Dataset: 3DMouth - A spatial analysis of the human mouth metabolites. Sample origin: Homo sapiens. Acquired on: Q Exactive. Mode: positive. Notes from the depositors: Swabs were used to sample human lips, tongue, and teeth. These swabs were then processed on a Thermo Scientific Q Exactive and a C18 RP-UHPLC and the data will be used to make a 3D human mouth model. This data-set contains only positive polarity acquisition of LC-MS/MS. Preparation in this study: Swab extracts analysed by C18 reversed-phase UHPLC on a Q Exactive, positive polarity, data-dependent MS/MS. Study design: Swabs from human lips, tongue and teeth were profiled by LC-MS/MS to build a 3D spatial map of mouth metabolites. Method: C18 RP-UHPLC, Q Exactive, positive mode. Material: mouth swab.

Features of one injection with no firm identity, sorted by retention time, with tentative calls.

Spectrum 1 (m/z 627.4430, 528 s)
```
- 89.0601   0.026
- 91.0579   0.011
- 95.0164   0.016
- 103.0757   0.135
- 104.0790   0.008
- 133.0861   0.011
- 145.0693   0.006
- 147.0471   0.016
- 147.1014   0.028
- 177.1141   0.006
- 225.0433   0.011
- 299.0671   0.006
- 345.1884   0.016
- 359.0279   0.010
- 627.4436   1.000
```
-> Main product ions: 345.1884 C15H30NaO7+, 147.1014 C7H15O3+, 103.0757 C5H11O2+. Best ion formula, uncertain: C33H64NaO9+. (p = 0.75).
Chance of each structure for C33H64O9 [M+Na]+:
  CCCCCCCCC=CCCCCCCCC(=O)OCCOCCOCCOCCOCCOCCOCCOC (in silico) 0.15
  none of these 0.85

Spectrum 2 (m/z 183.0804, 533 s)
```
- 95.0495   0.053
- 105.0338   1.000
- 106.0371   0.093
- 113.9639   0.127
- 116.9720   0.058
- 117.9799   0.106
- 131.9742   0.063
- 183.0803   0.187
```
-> Likely Benzophenone, O=C(c1ccccc1)c1ccccc1 (C13H10O, [M+H]+). Likely class: Benzene and substituted derivatives. (p = 0.78).
Chance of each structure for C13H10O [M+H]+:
  Benzophenone, O=C(c1ccccc1)c1ccccc1 0.78
  none of these 0.22

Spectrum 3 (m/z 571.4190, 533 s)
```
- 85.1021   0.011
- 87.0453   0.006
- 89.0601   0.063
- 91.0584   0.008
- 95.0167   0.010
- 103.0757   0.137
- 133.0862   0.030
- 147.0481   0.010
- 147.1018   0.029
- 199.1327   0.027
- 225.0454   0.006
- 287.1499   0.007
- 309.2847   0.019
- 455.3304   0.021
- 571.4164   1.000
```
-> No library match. Formula: undetermined. Small ions: 89.0601 C4H9O2+, 85.1021 C6H13+. Often a marker: 89.0601 (polyethylene glycol unit); isomers are possible.
